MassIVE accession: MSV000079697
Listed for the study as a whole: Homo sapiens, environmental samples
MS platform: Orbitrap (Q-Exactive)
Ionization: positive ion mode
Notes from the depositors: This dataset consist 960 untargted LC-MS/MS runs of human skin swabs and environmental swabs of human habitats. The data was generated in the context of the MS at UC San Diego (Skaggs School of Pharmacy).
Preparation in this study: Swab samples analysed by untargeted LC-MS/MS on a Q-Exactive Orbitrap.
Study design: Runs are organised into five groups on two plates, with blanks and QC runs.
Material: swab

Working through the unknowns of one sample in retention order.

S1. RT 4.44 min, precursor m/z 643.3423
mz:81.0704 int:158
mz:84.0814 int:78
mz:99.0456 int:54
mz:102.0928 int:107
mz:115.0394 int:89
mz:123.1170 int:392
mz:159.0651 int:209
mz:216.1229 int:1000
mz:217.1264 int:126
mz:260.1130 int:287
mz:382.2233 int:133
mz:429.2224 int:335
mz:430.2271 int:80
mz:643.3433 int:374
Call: Small ions: 115.0394 C5H7O3+, 84.0814 C5H10N+, 81.0704 C6H9+.

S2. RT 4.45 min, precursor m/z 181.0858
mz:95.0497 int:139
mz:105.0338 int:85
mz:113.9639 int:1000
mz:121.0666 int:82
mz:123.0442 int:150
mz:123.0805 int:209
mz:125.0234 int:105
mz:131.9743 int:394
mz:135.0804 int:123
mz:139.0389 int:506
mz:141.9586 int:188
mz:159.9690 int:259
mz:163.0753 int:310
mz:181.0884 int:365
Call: Tentative composition C10H13O3+.

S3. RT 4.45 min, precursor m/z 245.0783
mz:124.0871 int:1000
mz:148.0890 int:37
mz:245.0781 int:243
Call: The ion is C12H14NaO4+. This ion alone may not settle the call.

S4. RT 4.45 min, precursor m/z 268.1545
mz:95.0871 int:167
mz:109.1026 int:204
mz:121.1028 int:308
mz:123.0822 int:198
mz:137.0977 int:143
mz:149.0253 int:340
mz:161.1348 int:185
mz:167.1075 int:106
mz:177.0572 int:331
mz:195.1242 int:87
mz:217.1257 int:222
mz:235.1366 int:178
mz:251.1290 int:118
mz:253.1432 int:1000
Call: Tentative composition C14H22NO4+. Some main peaks are unassigned, so the spectrum may be mixed.

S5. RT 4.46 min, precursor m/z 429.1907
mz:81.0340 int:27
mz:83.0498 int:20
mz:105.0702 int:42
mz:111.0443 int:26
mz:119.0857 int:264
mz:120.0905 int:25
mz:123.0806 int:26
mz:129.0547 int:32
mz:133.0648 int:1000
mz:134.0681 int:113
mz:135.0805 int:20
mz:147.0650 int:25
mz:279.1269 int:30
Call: Tentative composition C24H29O7+.
Peaks: 133.0648 C9H9O+; 119.0857 C9H11+; 105.0702 C8H9+

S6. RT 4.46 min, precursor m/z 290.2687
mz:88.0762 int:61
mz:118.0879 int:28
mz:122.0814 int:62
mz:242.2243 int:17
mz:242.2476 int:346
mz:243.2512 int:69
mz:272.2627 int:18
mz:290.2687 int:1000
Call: Likely formula C16H35NO3 ([M+H]+, ion C16H36NO3+). Likely class: Organonitrogen compounds.
Peaks: 290.2687 C16H36NO3+ (precursor); 242.2476 C15H32NO+; 122.0814 C4H12NO3+; 88.0762 C4H10NO+
Candidates for C16H35NO3 [M+H]+, with the chance of each: N,N-bis(2-hydroxyethyl)dodecan-1-amine oxide, CCCCCCCCCCCC[N+]([O-])(CCO)CCO 46%; something else 54%

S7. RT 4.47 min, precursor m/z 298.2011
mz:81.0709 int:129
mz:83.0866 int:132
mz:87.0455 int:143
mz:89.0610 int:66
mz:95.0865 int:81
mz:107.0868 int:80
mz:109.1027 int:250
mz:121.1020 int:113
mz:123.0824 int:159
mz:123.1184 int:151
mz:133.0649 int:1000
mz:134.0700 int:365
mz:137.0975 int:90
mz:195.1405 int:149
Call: Tentative composition C16H28NO4+. This scan alone may not settle the call.
Peaks: 133.0649 C9H9O+; 121.1020 C9H13+; 95.0865 C7H11+; 83.0866 C6H11+; 81.0709 C6H9+

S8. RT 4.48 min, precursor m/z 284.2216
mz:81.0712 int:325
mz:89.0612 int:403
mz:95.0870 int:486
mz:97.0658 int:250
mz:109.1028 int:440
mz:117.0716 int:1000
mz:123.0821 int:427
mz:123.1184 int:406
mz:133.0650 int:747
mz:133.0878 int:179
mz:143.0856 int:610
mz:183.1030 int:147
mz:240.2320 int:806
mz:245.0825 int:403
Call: Tentative composition C16H30NO3+. The call may need more than this one scan.

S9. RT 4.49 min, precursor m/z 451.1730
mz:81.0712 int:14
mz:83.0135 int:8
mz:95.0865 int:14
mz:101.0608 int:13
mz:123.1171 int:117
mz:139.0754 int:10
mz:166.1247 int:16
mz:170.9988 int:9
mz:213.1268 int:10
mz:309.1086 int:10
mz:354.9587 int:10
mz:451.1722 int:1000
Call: Tentative composition C24H28NaO7+. This ion alone may not settle the call.
Peaks: 451.1722 C24H28NaO7+ (precursor); 213.1268 C15H17O+; 139.0754 C8H11O2+; 101.0608 C5H9O2+; 95.0865 C7H11+; 83.0135 C4H3O2+

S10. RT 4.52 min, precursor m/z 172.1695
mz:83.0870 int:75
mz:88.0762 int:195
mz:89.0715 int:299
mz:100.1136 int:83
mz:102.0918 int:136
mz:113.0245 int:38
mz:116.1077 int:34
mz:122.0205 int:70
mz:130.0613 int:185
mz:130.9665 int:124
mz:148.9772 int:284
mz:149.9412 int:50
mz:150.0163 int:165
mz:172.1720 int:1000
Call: Mass differences fit C4H8 to 116.1077. Small ions: 116.1077 C6H14NO+, 102.0918 C5H12NO+, 88.0762 C4H10NO+.

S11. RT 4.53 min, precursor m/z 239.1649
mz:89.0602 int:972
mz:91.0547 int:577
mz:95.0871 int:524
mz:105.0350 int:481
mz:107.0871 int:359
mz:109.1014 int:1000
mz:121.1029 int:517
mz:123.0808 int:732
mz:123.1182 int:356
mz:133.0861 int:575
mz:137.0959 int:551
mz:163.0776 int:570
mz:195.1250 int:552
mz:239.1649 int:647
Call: The ion is C14H23O3+.

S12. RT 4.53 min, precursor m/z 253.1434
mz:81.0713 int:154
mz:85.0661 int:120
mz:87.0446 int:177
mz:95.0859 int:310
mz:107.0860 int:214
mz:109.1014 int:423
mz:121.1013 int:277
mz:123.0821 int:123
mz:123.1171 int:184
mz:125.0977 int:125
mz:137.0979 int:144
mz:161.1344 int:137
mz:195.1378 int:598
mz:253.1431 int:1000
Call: Tentative composition C14H21O4+.
Peaks: 253.1431 C14H21O4+ (precursor); 195.1378 C12H19O2+; 121.1013 C9H13+; 109.1014 C8H13+; 107.0860 C8H11+; 95.0859 C7H11+; 87.0446 C4H7O2+

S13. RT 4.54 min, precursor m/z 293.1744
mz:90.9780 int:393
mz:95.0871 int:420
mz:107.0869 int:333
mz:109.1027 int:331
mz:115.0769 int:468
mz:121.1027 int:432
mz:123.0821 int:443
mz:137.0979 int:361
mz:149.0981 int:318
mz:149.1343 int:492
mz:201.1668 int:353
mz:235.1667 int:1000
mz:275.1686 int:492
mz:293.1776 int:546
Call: Tentative composition C17H25O4+. Some main peaks are unassigned, so the spectrum may be mixed.

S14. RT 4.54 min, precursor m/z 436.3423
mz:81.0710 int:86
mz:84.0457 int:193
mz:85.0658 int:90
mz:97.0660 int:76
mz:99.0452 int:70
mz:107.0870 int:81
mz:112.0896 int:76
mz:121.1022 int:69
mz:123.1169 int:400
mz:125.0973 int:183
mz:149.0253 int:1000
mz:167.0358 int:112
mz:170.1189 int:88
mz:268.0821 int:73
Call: Tentative composition C26H46NO4+.

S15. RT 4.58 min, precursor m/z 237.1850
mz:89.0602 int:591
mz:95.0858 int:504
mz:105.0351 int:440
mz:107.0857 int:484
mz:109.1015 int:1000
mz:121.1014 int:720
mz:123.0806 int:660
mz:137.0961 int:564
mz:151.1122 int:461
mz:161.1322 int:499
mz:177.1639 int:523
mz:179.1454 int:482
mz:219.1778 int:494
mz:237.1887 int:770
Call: Formula candidates: C15H25O2+ (61% of fragment height). Under C15H25O2+: peaks explained: 177.1639 C13H21+, 161.1322 C12H17+, 151.1122 C10H15O+, 137.0961 C9H13O+, 123.0806 C8H11O+, 121.1014 C9H13+, 109.1015 C8H13+, 107.0857 C8H11+, 95.0858 C7H11+. Mass differences fit C2H4O2 to 177.1639.

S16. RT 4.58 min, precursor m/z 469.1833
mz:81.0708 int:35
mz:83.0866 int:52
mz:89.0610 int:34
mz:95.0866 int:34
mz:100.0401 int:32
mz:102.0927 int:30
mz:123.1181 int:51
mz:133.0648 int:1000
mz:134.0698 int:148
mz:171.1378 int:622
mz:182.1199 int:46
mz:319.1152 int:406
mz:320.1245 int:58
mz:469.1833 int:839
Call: Tentative composition C24H30NaO8+. This scan alone may not settle the call.
Peaks: 469.1833 C24H30NaO8+ (precursor); 319.1152 C15H20NaO6+; 171.1378 C10H19O2+; 133.0648 C9H9O+; 83.0866 C6H11+
Candidates for C24H30O8 [M+Na]+, with the chance of each: CC=Cc1cc(OC)c(OC(C)C(OC(C)=O)c2cc(OC)c(O)c(OC)c2)c(OC)c1 30%; something else 70%

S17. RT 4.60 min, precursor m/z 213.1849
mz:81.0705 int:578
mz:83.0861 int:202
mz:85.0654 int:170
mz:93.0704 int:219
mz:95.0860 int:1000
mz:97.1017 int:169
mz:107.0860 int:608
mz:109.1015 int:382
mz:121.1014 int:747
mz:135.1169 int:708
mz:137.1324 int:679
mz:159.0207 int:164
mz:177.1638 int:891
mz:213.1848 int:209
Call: Likely formula C13H24O2 ([M+H]+, ion C13H25O2+).
Peaks: 213.1848 C13H25O2+ (precursor); 177.1638 C13H21+; 137.1324 C10H17+; 135.1169 C10H15+; 109.1015 C8H13+; 107.0860 C8H11+; 97.1017 C7H13+; 95.0860 C7H11+; 93.0704 C7H9+; 85.0654 C5H9O+; 83.0861 C6H11+; 81.0705 C6H9+

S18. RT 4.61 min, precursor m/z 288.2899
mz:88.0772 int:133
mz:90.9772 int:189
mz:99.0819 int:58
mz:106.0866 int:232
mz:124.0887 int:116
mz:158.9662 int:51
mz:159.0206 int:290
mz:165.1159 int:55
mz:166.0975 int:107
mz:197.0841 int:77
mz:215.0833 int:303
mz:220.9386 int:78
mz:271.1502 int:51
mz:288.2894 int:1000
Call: The ion is C17H38NO2+.

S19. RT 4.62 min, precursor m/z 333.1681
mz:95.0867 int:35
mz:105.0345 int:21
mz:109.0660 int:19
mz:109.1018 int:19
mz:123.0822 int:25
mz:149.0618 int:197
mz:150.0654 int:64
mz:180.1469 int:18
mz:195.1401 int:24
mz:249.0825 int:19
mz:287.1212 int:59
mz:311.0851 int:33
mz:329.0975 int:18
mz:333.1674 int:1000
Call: Small ions: 109.1018 C8H13+.

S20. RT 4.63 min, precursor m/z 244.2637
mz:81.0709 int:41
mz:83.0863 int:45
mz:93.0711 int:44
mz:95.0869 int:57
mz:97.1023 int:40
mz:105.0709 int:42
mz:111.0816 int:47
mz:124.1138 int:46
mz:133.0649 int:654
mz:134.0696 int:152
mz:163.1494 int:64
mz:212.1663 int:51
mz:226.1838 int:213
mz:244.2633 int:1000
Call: Tentative composition C15H34NO+. This scan alone may not settle the call.

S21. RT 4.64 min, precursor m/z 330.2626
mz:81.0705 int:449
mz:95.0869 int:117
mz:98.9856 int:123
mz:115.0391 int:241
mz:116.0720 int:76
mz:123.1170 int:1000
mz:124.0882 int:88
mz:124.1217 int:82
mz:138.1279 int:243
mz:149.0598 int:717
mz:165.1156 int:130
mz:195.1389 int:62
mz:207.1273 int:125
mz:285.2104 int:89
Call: Tentative composition C18H36NO4+. This scan alone may not settle the call.
Peaks: 165.1156 C10H15NO+•; 149.0598 C9H9O2+; 115.0391 C5H7O3+; 81.0705 C6H9+

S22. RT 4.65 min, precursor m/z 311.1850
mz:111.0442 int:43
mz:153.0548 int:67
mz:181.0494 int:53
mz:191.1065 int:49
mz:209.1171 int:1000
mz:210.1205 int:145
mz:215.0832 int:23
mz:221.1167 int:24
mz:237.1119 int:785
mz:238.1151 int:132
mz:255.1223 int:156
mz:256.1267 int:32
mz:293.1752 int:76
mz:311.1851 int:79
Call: Likely formula C17H26O5 ([M+H]+, ion C17H27O5+).
Peaks: 311.1851 C17H27O5+ (precursor); 293.1752 C17H25O4+; 255.1223 C13H19O5+; 237.1119 C13H17O4+; 209.1171 C12H17O3+; 191.1065 C12H15O2+; 181.0494 C9H9O4+; 153.0548 C8H9O3+; 111.0442 C6H7O2+

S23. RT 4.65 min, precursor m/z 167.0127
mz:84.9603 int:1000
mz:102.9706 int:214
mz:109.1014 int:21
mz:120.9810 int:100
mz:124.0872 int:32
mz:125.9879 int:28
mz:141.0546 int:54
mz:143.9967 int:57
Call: Reads as inorganic or metal-containing ion.

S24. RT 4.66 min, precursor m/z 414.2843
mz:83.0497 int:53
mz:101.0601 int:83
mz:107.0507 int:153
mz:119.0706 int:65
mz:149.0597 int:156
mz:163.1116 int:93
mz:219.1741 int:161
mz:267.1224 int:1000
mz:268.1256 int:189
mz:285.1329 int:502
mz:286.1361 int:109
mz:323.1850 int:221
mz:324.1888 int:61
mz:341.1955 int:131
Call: The ion is C22H40NO6+. Some main peaks are unassigned, so the spectrum may be mixed.

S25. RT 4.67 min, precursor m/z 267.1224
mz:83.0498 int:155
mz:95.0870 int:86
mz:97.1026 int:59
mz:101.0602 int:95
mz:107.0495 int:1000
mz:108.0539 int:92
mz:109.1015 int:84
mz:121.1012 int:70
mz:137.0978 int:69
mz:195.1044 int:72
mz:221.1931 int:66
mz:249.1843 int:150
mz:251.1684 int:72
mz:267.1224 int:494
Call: Tentative composition C14H19O5+. This scan alone may not settle the call.
Peaks: 267.1224 C14H19O5+ (precursor); 121.1012 C9H13+; 109.1015 C8H13+; 107.0495 C7H7O+; 101.0602 C5H9O2+; 83.0498 C5H7O+

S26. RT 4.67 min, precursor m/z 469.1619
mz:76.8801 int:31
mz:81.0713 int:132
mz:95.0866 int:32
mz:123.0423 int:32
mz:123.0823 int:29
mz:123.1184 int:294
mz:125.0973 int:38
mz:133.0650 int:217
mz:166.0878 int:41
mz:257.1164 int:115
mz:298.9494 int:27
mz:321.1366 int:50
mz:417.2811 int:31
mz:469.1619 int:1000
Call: Tentative composition C24H30KO7+. This ion alone may not settle the call.

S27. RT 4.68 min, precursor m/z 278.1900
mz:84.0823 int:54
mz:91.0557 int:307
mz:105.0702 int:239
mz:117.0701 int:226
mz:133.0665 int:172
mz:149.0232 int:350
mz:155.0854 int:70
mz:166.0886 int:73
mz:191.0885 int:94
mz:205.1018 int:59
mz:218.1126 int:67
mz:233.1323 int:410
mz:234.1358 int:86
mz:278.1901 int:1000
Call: The ion is C20H24N+. This scan alone may not settle the call.

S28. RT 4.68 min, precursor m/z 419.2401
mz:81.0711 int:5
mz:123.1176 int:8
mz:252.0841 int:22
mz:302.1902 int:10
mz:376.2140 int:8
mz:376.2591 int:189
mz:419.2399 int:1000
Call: The ion is C22H36NaO6+. This ion alone may not settle the call.

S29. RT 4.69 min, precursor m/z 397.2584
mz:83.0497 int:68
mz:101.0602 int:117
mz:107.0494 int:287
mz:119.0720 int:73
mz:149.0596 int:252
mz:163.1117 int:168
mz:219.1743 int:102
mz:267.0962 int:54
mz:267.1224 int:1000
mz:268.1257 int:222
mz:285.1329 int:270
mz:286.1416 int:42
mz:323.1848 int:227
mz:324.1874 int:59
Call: Likely CC(C)(C)c1cc(CCC(=O)OCC(CO)(CO)CO)cc(C(C)(C)C)c1O (C22H36O6, [M+H]+).
Peaks: 323.1848 C18H27O5+; 285.1329 C14H21O6+; 267.1224 C14H19O5+; 219.1743 C15H23O+ (piece *Cc1cc(C(C)(C)C)c(O)c(C(C)(C)C)c1); 163.1117 C11H15O+; 149.0596 C9H9O2+; 107.0494 C7H7O+ hydroxybenzyl; 101.0602 C5H9O2+; 83.0497 C5H7O+
Candidates for C22H36O6 [M+H]+, with the chance of each: CC(C)(C)c1cc(CCC(=O)OCC(CO)(CO)CO)cc(C(C)(C)C)c1O 70%; CC(C)(C)c1cc(CCC(=O)C(O)C(CO)(CO)CO)cc(C(C)(C)C)c1O 3%; something else 27%
